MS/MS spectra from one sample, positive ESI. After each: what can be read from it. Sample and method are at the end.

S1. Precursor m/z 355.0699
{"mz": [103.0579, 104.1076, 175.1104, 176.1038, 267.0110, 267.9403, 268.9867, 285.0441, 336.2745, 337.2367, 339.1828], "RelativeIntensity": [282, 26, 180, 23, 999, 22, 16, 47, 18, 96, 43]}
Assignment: Reads as siloxane background ion. This scan alone may not settle the call. Estimated probability 0.93. Retention time: 52.4 min.

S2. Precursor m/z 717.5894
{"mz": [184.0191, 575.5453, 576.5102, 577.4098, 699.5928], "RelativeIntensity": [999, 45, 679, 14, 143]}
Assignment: Best ion formula, uncertain: C40H82N2O6P+. Retention time: 52.0 min.

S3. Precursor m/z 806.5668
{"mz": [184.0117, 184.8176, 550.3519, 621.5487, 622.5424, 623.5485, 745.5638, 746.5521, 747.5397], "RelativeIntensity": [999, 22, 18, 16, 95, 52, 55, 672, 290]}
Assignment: Best ion formula, uncertain: C46H81NO8P+. This scan alone may not settle the call. Retention time: 51.6 min.

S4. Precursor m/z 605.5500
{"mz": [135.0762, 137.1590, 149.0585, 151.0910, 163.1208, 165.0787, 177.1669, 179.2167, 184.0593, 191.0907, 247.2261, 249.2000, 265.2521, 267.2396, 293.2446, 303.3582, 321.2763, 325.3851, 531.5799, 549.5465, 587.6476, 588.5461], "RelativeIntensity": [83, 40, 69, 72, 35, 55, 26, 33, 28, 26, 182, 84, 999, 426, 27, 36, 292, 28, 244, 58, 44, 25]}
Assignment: Peaks explained: 265.2521 C18H33O+, 247.2261 C14H31O3+. Best ion formula, uncertain: C39H73O4+. Estimated probability 0.72. Retention time: 51.6 min.

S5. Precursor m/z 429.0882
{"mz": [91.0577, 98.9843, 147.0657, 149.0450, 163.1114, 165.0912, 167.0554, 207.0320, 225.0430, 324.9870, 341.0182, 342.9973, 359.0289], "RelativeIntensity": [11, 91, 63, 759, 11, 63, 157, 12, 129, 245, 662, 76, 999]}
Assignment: Reads as siloxane background ion. Estimated probability 0.95. Retention time: 52.4 min.

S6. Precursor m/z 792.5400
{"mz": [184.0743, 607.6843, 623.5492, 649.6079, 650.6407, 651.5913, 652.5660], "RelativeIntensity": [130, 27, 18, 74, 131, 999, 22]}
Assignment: Best ion formula, uncertain: C45H77NO8P+. The selected precursor is its M+2 isotope peak. Retention time: 51.9 min.

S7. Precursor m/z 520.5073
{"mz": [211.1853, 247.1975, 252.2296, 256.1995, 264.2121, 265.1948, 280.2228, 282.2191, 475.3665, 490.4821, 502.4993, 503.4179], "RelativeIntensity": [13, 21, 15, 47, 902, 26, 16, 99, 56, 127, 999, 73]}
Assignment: The ion is C34H66NO2+. This scan alone may not settle the call. Much of the strong signal is not assigned to this ion. Retention time: 50.9 min.

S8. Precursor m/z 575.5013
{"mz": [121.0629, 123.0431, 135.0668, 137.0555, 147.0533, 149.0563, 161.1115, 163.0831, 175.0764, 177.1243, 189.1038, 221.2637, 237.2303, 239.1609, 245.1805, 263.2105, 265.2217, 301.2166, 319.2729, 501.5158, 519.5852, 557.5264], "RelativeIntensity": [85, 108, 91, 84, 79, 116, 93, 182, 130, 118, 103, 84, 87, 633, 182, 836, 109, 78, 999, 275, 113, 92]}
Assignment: The ion is C37H67O4+. This scan alone may not settle the call. Retention time: 52.5 min.

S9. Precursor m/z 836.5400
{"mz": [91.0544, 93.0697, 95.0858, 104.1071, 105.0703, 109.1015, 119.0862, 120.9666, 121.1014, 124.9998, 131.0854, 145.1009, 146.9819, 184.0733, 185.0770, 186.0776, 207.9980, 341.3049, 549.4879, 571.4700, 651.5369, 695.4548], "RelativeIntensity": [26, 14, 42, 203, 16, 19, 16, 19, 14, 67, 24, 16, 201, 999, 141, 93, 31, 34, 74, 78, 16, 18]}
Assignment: C46H79NO10P+; most likely C46H78NO10P as [M+H]+. No structure assigned. This scan alone may not settle the call. Estimated probability 0.90. Retention time: 51.0 min.

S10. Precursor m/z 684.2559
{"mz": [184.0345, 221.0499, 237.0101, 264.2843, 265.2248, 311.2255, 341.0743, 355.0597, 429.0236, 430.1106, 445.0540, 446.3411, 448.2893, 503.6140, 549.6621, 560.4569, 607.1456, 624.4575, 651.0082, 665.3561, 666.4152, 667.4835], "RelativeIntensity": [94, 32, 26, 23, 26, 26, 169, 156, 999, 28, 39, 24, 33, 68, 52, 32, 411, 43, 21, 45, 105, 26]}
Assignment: Reads as siloxane background ion. This scan alone may not settle the call. Estimated probability 0.93. Retention time: 51.4 min.

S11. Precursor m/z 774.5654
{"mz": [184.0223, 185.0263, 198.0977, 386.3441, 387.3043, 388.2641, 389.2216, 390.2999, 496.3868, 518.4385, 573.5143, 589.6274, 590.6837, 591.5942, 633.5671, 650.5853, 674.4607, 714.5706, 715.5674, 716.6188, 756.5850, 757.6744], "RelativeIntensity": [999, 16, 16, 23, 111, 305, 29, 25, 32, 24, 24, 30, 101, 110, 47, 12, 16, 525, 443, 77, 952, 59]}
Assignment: Best ion formula, uncertain: C42H81NO9P+. This scan alone may not settle the call. Retention time: 52.6 min.

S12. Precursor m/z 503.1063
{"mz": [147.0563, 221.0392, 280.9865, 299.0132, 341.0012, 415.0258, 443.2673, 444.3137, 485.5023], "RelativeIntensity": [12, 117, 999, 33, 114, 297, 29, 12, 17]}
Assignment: Reads as siloxane background ion. This scan alone may not settle the call. Estimated probability 0.93. Retention time: 52.3 min.

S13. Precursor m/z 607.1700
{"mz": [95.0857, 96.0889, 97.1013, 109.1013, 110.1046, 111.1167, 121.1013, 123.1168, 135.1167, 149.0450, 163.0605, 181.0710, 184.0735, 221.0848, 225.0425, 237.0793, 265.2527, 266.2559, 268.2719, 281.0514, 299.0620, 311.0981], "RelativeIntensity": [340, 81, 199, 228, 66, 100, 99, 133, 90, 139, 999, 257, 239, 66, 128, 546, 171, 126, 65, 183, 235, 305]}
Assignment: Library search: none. No confident formula. Fragments with one fitting formula: 123.1168 C9H15+, 111.1167 C8H15+, 109.1013 C8H13+, 97.1013 C7H13+, 95.0857 C7H11+. Retention time: 51.5 min.

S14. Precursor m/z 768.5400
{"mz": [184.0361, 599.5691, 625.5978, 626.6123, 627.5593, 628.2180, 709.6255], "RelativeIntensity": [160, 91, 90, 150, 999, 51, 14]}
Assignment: Tentatively the lipid PE 38:5 (C43H76NO8P, [M+H]+). The selected precursor is its M+2 isotope peak. Estimated probability 0.60. Retention time: 52.6 min.

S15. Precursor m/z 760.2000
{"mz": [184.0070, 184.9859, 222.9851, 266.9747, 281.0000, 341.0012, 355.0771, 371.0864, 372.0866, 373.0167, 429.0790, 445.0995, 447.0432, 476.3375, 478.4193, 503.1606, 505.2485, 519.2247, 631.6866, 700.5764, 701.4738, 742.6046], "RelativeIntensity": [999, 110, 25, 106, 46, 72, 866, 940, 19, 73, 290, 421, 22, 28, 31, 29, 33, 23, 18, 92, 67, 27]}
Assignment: Reads as siloxane background ion. This scan alone may not settle the call. Estimated probability 0.93. Retention time: 51.3 min.

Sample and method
Species: Mus musculus
Acquired on: LTQ Orbitrap Velos
Method: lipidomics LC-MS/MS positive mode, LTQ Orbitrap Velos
Time: 7 days
Material: lung
Dataset: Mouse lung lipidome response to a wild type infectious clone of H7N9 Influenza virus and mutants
Keywords: omics, lipidomics, H7N9
